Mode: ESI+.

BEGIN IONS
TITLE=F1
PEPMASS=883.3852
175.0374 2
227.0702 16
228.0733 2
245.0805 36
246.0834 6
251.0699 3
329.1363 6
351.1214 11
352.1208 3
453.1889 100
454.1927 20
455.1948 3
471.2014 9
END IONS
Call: Ion C48H60NaO14+, likely [2M+Na]+ of C24H30O7; structure open. This ion alone may not settle the call. tR 4.4 min.

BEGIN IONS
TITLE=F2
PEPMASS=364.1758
103.0442 2
115.0531 3
131.0499 32 C9H7O+
143.0462 6
159.0426 5 C10H7O2+
187.0395 100 C11H7O3+ (loss of C8H19NO3)
188.0445 18
245.0835 2
245.1174 2
END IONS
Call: Ion formula probably C19H26NO6+. tR 3.2 min.

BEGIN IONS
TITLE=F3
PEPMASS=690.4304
123.0444 1 C7H7O2+
152.0672 1
154.0869 1 C8H12NO2+
184.1760 1
191.0725 1
206.1571 1
210.1499 2 C12H20NO2+
223.1023 1
232.1291 3
233.1389 1 C11H21O5+
236.1237 1
245.0934 2
250.1445 1 C14H20NO3+
322.1631 1
329.1320 1
336.1806 5
343.2220 1
350.1932 13
362.2078 1
368.2029 2
369.1972 1
463.2625 1
547.2900 1 C28H44NaO9+ (loss of C7H17N3)
563.3307 5
576.3968 1
577.3559 2
578.3301 2
690.4330 100 C35H61N3NaO9+ (precursor)
END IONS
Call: [M+Na]+ of C35H61N3O9; a weak lead is CCC(C)C1OC(=O)C(C(C)C)N(C)C(=O)C(C(C)C)OC(=O)C(CC(C)C)N(C)C(=O)C(C(C)C)OC(=O)C(C(C)C)N(C)C1=O or something close to it. Likely class: Peptidomimetics. tR 4.5 min.
Structure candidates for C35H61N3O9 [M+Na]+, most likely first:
  Enniatin A1, CCC(C)C1C(=O)OC(C(C)C)C(=O)N(C)C(C(C)CC)C(=O)OC(C(C)C)C(=O)N(C)C(C(C)C)C(=O)OC(C(C)C)C(=O)N1C, p=10%
  CCC(C)C1C(=O)OC(C(C)C)C(=O)N(C)C(CC(C)C)C(=O)OC(C(C)C)C(=O)N(C)C(C(C)C)C(=O)OC(C(C)C)C(=O)N1C, p=9%
  CCC(C)C1OC(=O)C(CC(C)C)N(C)C(=O)C(C(C)C)OC(=O)C(C(C)C)N(C)C(=O)C(C(C)C)OC(=O)C(C(C)C)N(C)C1=O, p=7%
  CCC(C)C1OC(=O)C(C(C)C)N(C)C(=O)C(C(C)C)OC(=O)C(CC(C)C)N(C)C(=O)C(C(C)C)OC(=O)C(C(C)C)N(C)C1=O, p=4%
  Enniatin E, CCC(C)C1C(=O)OC(C(C)C)C(=O)N(C)C(C(C)C)C(=O)OC(C(C)C)C(=O)N(C)C(CC(C)C)C(=O)OC(C(C)C)C(=O)N1C, p=3%
  something else, p=67%

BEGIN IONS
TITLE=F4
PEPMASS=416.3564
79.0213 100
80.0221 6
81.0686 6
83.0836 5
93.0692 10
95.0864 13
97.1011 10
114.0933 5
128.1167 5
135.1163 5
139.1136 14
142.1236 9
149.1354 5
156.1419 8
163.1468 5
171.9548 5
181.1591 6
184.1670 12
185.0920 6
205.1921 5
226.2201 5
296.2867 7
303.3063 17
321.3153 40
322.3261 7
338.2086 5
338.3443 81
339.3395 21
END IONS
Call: Ion formula probably C27H46NO2+. This scan alone may not settle the call. tR 5.3 min.

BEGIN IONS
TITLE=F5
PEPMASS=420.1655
85.0679 4
95.0860 2
128.0630 3
140.0663 2
143.0851 12 C11H11+
147.0455 3
153.0719 3
155.0908 4
159.0433 6 C10H7O2+
162.0333 2
175.0346 3
184.0532 13
187.0384 8 C11H7O3+
195.2322 4
199.0406 19 C12H7O3+
199.0773 16 C13H11O2+
200.0870 4
211.0162 3
213.0594 2
221.1060 4
226.0553 3
227.0708 100 C14H11O3+ (loss of C7H15NO5)
228.0820 6 C17H10N+ (loss of C4H16O8)
256.9361 3
259.0823 2
289.1067 4 C16H17O5+ (loss of C5H9NO3)
347.0398 2
END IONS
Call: Ion C21H26NO8+, likely [M+NH4]+ of C21H22O8; structure open. Likely class: Coumarins and derivatives. tR 3.1 min.
Structure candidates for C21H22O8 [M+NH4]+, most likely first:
  CC(=O)OC1C(OC(=O)C2(C)OC2C)c2c(ccc3ccc(=O)oc23)OC1(C)C, p=6%
  CC(=O)OC(C)(C)C1Oc2ccc3ccc(=O)oc3c2C1OC(=O)C(C)=CCO (in silico), p=6%
  3'-Epoxyangeloyloxy-4'-acetoxy-3',4'-dihydroseselin, CC(=O)OC1c2c(ccc3ccc(=O)oc23)OC(C)(C)C1OC(=O)C1(C)OC1C, p=5%
  something else, p=83%

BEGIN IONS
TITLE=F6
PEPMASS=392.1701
89.0367 4
117.0093 4
131.0502 6 C9H7O+
145.0278 28 C9H5O2+
147.0400 14
148.0376 5
155.1063 3
157.0314 4
171.0827 4
172.9842 5
173.0234 35
175.0405 5 C10H7O3+
186.0261 7
190.0608 5
199.0412 8
199.0724 7
200.0781 5 C5H14NO7+ (loss of C15H12)
201.0191 47
202.0264 12
203.0361 66
217.0123 4
227.0701 14 C14H11O3+ (loss of C6H15NO4)
241.0894 18
269.0800 100
270.0878 5
277.2089 4
287.0903 6 C16H15O5+ (loss of C4H11NO2)
357.1378 9
END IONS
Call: Composition C20H26NO7+; not identified further. Likely class: Coumarins and derivatives. tR 3.2 min.

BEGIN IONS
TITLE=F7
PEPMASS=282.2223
92.0527 2
103.0578 3
106.0645 5 C7H8N+ (loss of C13H20)
119.0734 2
128.0367 3
134.0968 100 C9H12N+ (loss of C11H16)
135.1001 11
171.1021 2
182.0999 2
210.1288 18 C15H16N+ (loss of C5H12)
211.1409 7
282.2219 96 C20H28N+ (precursor)
END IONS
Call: Tentatively N-phenyl-4-(2,4,4-trimethylpentan-2-yl)aniline, CC(C)(C)CC(C)(C)c1ccc(Nc2ccccc2)cc1 (C20H27N, [M+H]+). Likely class: Benzene and substituted derivatives. tR 4.7 min.
Structure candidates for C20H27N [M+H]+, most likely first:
  N-phenyl-4-(2,4,4-trimethylpentan-2-yl)aniline, CC(C)(C)CC(C)(C)c1ccc(Nc2ccccc2)cc1, p=57%
  DBDPA, CC(C)(C)c1ccc(Nc2ccc(C(C)(C)C)cc2)cc1, p=10%
  4-(2-methylheptan-2-yl)-N-phenylaniline, CCCCCC(C)(C)c1ccc(Nc2ccccc2)cc1, p=6%
  something else, p=27%

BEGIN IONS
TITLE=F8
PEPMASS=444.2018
83.0496 98 C5H7O+
84.0523 7
119.0500 7 C8H7O+
128.0640 4
143.0849 4 C11H11+
156.0670 4
173.0992 5
175.0425 15
194.0945 7 C14H12N+
198.0920 5 C13H12NO+
199.0426 3
199.0791 6 C6H15O7+
203.0381 6
204.1025 4 C12H14NO2+
227.0707 86 C14H11O3+
227.1371 8
228.0730 11
229.0888 12
255.0650 4 C15H11O4+ (loss of C9H19NO3)
257.0626 5 C11H13O7+ (loss of C13H17N)
281.1199 3
285.0781 4
327.1222 100 C19H19O5+ (loss of C5H11NO2)
328.1299 4
367.1872 4 C23H27O4+ (loss of CH3NO3)
390.1440 6
399.2291 7
END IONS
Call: Ion formula probably C24H30NO7+. This scan alone may not settle the call. tR 4.1 min.
Structure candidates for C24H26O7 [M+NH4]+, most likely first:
  CC=C(C)C(=O)OC1c2c(ccc3ccc(=O)oc23)OC(C)(C)C1OC(=O)C(C)=CC, p=7%
  CC(C)=CC(=O)OC1c2c(ccc3ccc(=O)oc23)OC(C)(C)C1OC(=O)C=C(C)C, p=3%
  something else, p=90%

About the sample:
MS platform: Maxis II HD Bruker q-TOF
Sample: run type: standard
Dataset: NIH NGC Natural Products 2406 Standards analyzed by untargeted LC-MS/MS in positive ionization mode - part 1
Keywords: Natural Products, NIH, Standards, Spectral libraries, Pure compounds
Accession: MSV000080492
